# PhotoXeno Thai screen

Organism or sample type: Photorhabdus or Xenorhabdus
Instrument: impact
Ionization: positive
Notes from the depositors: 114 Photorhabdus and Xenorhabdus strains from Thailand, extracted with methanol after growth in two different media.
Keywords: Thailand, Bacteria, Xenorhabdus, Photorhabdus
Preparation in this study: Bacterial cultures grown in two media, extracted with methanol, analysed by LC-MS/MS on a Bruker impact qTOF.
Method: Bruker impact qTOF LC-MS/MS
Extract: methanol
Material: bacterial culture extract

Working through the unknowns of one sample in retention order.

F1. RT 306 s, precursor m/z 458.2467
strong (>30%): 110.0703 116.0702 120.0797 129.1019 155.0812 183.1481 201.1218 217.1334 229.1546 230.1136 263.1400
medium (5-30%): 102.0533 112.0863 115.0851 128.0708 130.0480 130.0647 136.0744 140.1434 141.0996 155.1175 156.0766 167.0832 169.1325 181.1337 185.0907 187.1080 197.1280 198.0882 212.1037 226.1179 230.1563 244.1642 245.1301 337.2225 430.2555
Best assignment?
Neutral losses: CO to 430.2555. Fragments with one fitting formula: 140.1434 C9H18N+, 116.0702 C5H10NO2+, 115.0851 C5H11N2O+, 102.0533 C4H8NO2+. Formula candidates: C21H36N3O8+ (score 0.09, explains 100%). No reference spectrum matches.

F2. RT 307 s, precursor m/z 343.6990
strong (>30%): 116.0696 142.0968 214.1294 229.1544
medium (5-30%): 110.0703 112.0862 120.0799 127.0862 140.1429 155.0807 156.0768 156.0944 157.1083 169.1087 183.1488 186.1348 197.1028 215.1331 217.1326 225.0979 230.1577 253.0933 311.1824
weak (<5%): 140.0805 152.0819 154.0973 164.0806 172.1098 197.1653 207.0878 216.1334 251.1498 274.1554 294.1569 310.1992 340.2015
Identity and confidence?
Fragments with one fitting formula: 140.1429 C9H18N+, 116.0696 C5H10NO2+. No confident formula. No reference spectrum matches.

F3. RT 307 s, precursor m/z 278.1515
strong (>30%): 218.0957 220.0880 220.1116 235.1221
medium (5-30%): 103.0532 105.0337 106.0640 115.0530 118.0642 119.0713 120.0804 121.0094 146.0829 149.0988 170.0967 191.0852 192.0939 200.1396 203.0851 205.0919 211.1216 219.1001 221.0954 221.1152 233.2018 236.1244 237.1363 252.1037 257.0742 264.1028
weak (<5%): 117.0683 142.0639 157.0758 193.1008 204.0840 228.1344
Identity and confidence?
Formula candidates: C11H24N3O3S+ (score 0.12, explains 78%). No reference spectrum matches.

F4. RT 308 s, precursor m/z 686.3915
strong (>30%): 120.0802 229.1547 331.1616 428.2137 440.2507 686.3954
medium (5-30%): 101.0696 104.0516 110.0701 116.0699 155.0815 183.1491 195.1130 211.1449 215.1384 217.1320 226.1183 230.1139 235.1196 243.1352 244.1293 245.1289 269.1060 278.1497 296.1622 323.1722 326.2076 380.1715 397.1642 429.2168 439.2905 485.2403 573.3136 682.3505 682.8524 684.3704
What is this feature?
C33H52N9O7+; most likely C33H51N9O7 as [M+H]+. No structure assigned. A better scan would help confirm this.
Fragment ions: m/z 101.0696 C4H9N2O+ | m/z 110.0701 C5H8N3+ | m/z 116.0699 C5H10NO2+ | m/z 155.0815 C7H11N2O2+ | m/z 183.1491 C10H19N2O+ | m/z 195.1130 C10H15N2O2+ | m/z 215.1384 C10H19N2O3+ | m/z 217.1320 C13H17N2O+ | m/z 226.1183 C10H16N3O3+ | m/z 686.3954 C33H52N9O7+ precursor
Chance of each structure for C33H51N9O7 [M+H]+: CCC(C)C(NC(=O)C1CCCN1C(=O)C(Cc1ccccc1)NC(=O)C1CCCN1C(=O)CNC(=O)C(N)CCCNC(=N)N)C(=O)O, p=0.45 | none of these, p=0.55

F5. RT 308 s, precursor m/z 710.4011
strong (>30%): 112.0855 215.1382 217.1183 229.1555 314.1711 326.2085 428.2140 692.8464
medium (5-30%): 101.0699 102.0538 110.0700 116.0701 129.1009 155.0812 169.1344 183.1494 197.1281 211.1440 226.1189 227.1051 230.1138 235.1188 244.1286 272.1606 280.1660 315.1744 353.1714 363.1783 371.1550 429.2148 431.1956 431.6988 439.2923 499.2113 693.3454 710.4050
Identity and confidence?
Fragments with one fitting formula: 169.1344 C9H17N2O+, 116.0701 C5H10NO2+, 102.0538 C4H8NO2+, 101.0699 C4H9N2O+. No confident formula. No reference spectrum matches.

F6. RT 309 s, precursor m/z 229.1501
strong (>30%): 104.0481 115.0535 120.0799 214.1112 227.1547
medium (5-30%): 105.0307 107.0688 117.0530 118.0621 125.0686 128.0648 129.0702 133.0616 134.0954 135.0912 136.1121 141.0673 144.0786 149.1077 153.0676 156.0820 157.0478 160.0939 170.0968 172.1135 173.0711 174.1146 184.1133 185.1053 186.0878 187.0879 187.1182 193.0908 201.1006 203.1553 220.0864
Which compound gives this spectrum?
Fragments with one fitting formula: 136.1121 C9H14N+, 107.0688 C4H11O3+. No confident formula. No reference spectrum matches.

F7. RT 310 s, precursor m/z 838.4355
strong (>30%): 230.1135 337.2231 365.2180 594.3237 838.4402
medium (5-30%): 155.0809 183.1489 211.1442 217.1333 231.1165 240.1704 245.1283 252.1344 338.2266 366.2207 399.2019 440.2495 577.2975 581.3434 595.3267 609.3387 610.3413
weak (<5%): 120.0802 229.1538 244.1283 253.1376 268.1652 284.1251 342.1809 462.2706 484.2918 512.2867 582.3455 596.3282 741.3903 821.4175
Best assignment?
Tentatively CCC(C)C(NC(=O)C1CCCN1C(=O)CNC(=O)C1CCCN1C(=O)C(Cc1ccccc1)NC(=O)C1CCCN1)C(=O)N1CCCC1C(=O)NC(CC(N)=O)C(=O)O or a related isomer (C41H59N9O10, [M+H]+). Likely class: Peptidomimetics.
Fragment ions: m/z 155.0809 C7H11N2O2+ | m/z 183.1489 C10H19N2O+ | m/z 211.1442 C11H19N2O2+ | m/z 217.1333 C13H17N2O+ | m/z 229.1538 C11H21N2O3+ | m/z 741.3903 C36H53N8O9+ loss of C5H7NO | m/z 838.4402 C41H60N9O10+ precursor
Chance of each structure for C41H59N9O10 [M+H]+: CCC(C)C(NC(=O)C1CCCN1C(=O)CNC(=O)C1CCCN1C(=O)C(Cc1ccccc1)NC(=O)C1CCCN1)C(=O)N1CCCC1C(=O)NC(CC(N)=O)C(=O)O, p=0.52 | CC(C)CC(NC(=O)C1CCCN1C(=O)CNC(=O)C1CCCN1C(=O)C(Cc1ccccc1)NC(=O)C1CCCN1)C(=O)N1CCCC1C(=O)NC(CC(N)=O)C(=O)O (in silico), p=0.05 | none of these, p=0.43

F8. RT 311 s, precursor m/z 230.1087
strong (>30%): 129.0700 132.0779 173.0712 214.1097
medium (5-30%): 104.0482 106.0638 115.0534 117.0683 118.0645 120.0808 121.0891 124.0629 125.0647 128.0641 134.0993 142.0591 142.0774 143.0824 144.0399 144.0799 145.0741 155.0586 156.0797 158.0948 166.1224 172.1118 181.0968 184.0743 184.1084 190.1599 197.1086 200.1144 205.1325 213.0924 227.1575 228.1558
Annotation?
No confident formula. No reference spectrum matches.

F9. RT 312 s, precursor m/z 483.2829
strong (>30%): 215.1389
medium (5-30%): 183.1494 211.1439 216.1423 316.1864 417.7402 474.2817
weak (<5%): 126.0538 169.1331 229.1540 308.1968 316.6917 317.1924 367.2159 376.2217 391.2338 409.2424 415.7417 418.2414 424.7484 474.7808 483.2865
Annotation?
Formula candidates: C28H39N2O5+ (score 0.08, explains 70%). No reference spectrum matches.

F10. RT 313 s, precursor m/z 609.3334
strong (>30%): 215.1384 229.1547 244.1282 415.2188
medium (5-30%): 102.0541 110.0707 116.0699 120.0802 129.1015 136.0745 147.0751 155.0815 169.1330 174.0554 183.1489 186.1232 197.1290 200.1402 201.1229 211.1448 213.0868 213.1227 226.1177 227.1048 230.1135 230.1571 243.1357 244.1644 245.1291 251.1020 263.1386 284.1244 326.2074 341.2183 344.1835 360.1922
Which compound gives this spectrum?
Fragments with one fitting formula: 116.0699 C5H10NO2+, 102.0541 C4H8NO2+. No confident formula. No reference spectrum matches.

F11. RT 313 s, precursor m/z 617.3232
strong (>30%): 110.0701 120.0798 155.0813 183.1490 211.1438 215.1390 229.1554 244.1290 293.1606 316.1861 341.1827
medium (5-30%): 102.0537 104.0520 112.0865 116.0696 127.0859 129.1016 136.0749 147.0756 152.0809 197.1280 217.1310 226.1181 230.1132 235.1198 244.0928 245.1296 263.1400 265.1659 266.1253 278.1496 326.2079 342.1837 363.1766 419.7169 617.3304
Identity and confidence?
Fragments with one fitting formula: 116.0696 C5H10NO2+, 102.0537 C4H8NO2+. No confident formula. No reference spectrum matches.

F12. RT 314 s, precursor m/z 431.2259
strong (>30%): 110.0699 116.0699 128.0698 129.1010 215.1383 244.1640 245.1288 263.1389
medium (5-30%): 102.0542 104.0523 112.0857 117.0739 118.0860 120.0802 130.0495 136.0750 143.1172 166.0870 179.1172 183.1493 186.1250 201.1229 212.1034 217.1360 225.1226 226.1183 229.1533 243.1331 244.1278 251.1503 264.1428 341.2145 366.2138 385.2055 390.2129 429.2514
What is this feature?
Fragments with one fitting formula: 118.0860 C5H12NO2+, 116.0699 C5H10NO2+, 102.0542 C4H8NO2+. No confident formula. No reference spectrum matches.

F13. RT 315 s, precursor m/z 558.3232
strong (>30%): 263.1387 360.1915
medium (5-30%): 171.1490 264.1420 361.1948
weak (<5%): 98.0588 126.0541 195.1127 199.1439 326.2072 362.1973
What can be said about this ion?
Likely CC(C)C(N)C(=O)NC(C(=O)N1CCCC1C(=O)N1CCCC1C(=O)NC(Cc1ccccc1)C(=O)O)C(C)C or a close isomer (C29H43N5O6, [M+H]+).
Fragment ions: m/z 126.0541 C6H8NO2+ | m/z 171.1490 C9H19N2O+ | m/z 360.1915 C19H26N3O4+
Chance of each structure for C29H43N5O6 [M+H]+: CC(C)C(N)C(=O)NC(C(=O)N1CCCC1C(=O)N1CCCC1C(=O)NC(Cc1ccccc1)C(=O)O)C(C)C, p=0.79 | none of these, p=0.21

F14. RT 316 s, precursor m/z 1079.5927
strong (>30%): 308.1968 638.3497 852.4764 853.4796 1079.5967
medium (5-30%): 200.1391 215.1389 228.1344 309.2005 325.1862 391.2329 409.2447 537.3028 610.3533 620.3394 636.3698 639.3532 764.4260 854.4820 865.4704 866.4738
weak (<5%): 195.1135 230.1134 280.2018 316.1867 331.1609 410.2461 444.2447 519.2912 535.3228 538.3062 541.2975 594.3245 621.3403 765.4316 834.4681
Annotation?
Tentatively CCC(C)C(NC(=O)C(N)CC(N)=O)C(=O)N1CCCC1C(=O)N1CCCC1C(=O)NC(CC(C)C)C(=O)NC(C(=O)NC(CCC(N)=O)C(=O)NC(C(=O)N1CCCC1C(=O)NC(C(=O)O)C(C)C)C(C)O)C(C)O or a related isomer (C49H82N12O15, [M+H]+). Likely class: Polypeptides.
Fragment ions: m/z 200.1391 C9H18N3O2+ | m/z 215.1389 C10H19N2O3+ | m/z 1079.5967 C49H83N12O15+ precursor
Chance of each structure for C49H82N12O15 [M+H]+: CCC(C)C(NC(=O)C(N)CC(N)=O)C(=O)N1CCCC1C(=O)N1CCCC1C(=O)NC(CC(C)C)C(=O)NC(C(=O)NC(CCC(N)=O)C(=O)NC(C(=O)N1CCCC1C(=O)NC(C(=O)O)C(C)C)C(C)O)C(C)O, p=0.23 | none of these, p=0.77

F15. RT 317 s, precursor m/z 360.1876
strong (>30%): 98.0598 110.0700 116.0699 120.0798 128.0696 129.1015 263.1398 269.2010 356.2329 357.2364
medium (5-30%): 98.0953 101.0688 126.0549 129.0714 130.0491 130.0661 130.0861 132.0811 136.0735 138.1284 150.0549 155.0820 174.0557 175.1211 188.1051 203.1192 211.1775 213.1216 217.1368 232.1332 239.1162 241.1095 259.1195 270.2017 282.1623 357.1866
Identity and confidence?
Fragments with one fitting formula: 138.1284 C9H16N+, 116.0699 C5H10NO2+, 101.0688 C4H9N2O+, 98.0953 C6H12N+. No confident formula. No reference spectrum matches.

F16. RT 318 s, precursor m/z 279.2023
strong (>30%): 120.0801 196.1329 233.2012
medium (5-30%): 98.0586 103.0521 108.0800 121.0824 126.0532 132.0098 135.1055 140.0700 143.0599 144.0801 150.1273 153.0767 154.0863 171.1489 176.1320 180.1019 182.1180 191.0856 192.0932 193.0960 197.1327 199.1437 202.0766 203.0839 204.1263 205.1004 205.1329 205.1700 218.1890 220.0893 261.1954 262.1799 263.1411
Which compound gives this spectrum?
Formula candidates: C16H27N2O2+ (score 0.59, explains 78%). If right, neutral C16H26N2O2, [M+H]+. Assuming C16H27N2O2+: main product ions: 262.1799 C16H24NO2+, 261.1954 C16H25N2O+, 233.2012 C15H25N2+, 218.1890 C15H24N+, 205.1700 C13H21N2+, 205.1329 C12H17N2O+, 199.1437 C10H19N2O2+, 197.1327 C15H17+, 196.1329 C11H18NO2+, 182.1180 C10H16NO2+, 180.1019 C10H14NO2+, 171.1489 C9H19N2O+, 154.0863 C8H12NO2+, 150.1273 C10H16N+, 144.0801 C10H10N+, 143.0599 C9H7N2+, 140.0700 C7H10NO2+, 126.0532 C6H8NO2+, 108.0800 C7H10N+, 103.0521 C8H7+, 98.0586 C5H8NO+. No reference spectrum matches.
